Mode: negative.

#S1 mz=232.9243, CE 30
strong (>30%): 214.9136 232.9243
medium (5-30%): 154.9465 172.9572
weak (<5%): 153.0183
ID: Reads as inorganic or metal-containing ion. (p = 0.80). tR 10.2 min.

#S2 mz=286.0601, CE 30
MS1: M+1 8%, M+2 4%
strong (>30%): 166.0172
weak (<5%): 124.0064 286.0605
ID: C8H16NO8S-; most likely C8H17NO8S as [M-H]-. No structure assigned. (p = 0.75). tR 10.2 min.
Possible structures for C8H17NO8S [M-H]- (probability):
  0.11 O=S(=O)(O)CCNC1OC(CO)C(O)C(O)C1O
  0.06 O=CC(NCCS(=O)(=O)O)C(O)C(O)C(O)CO (in silico)
  0.04 O=C(CNCCS(=O)(=O)O)C(O)C(O)C(O)CO
  0.79 something else
Peak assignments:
  124.0064 C2H6NO3S-
  166.0172 C4H8NO4S-
  286.0605 precursor

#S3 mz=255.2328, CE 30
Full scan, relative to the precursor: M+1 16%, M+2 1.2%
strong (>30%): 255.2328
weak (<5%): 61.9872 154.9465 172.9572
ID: Ion formula C16H31O2-; adduct and structure open. tR 10.3 min.

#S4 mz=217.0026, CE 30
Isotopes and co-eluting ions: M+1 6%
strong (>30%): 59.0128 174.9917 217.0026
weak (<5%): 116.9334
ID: Neutral losses: C2H2O to 174.9917. Candidate ion formulas, none certain: C4H11O6P2- (score 0.16, explains 86%). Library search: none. tR 10.3 min.

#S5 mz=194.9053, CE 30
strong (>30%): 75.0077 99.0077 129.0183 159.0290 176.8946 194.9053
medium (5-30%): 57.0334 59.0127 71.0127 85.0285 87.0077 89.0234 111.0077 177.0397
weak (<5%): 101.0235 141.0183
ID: Neutral losses: H2O to 176.8946. No confident formula. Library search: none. The spectrum may be mixed. tR 10.3 min.

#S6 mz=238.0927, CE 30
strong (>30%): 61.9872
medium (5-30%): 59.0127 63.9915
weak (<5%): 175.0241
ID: Ion formula probably C8H16NO7-. (p = 0.75) The spectrum may be mixed. tR 10.3 min.
Peak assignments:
  59.0127 C2H3O2-

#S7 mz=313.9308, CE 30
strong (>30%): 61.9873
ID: Reads as inorganic or metal-containing ion. A better scan would help confirm this. (p = 0.78). tR 10.3 min.

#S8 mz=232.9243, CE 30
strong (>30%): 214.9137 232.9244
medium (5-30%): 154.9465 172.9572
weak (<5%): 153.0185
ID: Reads as inorganic or metal-containing ion. (p = 0.80). tR 10.3 min.

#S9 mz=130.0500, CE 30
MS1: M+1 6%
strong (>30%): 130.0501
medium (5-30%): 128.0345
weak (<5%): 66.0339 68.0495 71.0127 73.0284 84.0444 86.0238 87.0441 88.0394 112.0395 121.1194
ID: Ion formula C5H8NO3-; adduct and structure open. tR 10.3 min.

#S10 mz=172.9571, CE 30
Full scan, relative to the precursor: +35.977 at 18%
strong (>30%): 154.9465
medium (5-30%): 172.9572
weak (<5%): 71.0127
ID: Reads as inorganic or metal-containing ion. (p = 0.80). tR 10.3 min.

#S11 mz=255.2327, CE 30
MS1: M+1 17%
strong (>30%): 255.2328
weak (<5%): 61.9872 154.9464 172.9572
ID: Ion formula C16H31O2-; adduct and structure open. tR 10.3 min.

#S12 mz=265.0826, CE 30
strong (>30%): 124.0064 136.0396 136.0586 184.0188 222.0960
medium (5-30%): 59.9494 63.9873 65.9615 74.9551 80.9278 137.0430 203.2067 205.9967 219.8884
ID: Ion formula probably C12H13N2O5-. Some main peaks are unassigned, so the spectrum may be mixed. tR 10.4 min.

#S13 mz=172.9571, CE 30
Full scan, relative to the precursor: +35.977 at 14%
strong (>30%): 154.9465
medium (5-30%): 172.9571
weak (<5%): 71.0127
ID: Reads as inorganic or metal-containing ion. (p = 0.80). tR 10.4 min.

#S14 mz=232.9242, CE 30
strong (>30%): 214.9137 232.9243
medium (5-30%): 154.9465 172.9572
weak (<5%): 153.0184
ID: Reads as inorganic or metal-containing ion. (p = 0.80). tR 10.4 min.

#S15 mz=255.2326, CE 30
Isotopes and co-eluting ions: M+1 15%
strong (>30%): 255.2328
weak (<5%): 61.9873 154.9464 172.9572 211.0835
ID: Ion formula probably C16H31O2-. tR 10.4 min.

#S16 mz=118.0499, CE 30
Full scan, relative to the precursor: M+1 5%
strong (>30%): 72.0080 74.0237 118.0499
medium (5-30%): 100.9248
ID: Neutral losses: C2H6O to 72.0080. No confident formula. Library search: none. tR 10.4 min.

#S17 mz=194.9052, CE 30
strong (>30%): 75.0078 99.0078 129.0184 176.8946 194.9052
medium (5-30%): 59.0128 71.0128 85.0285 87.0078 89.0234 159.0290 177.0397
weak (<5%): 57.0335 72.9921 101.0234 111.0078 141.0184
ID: Neutral losses: H2O to 176.8946. No confident formula. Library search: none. The spectrum may be mixed. tR 10.4 min.

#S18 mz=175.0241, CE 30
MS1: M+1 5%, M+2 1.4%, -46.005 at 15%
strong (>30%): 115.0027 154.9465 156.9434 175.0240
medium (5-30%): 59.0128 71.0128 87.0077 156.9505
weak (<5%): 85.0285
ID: Ion formula C6H7O6-; adduct and structure open. tR 10.4 min.

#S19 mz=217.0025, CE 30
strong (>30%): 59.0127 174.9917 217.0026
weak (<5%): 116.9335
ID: Neutral losses: C2H2O to 174.9917. Candidate ion formulas, none certain: C4H11O6P2- (score 0.25, explains 79%). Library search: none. tR 10.4 min.

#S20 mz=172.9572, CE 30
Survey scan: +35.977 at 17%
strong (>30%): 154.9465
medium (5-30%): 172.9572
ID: Reads as inorganic or metal-containing ion. (p = 0.80). tR 10.4 min.

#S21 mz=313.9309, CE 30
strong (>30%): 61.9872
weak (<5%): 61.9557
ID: Reads as inorganic or metal-containing ion. A better scan would help confirm this. (p = 0.78). tR 10.4 min.

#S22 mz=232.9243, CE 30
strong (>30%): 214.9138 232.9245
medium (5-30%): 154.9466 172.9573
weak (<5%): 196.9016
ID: Reads as inorganic or metal-containing ion. (p = 0.80). tR 10.4 min.

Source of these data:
Species: Mus musculus
Mass spectrometer: Thermo Q Exactive HF-X Orbitrap
Study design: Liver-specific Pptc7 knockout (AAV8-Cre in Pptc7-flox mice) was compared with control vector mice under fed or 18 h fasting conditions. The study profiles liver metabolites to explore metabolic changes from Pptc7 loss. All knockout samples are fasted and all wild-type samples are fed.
Sample: extract: acetonitrile/methanol/water 4/4/2; treatment: fed (control); genotype: wild type; method: HILIC negative mode; material: Liver
Dataset: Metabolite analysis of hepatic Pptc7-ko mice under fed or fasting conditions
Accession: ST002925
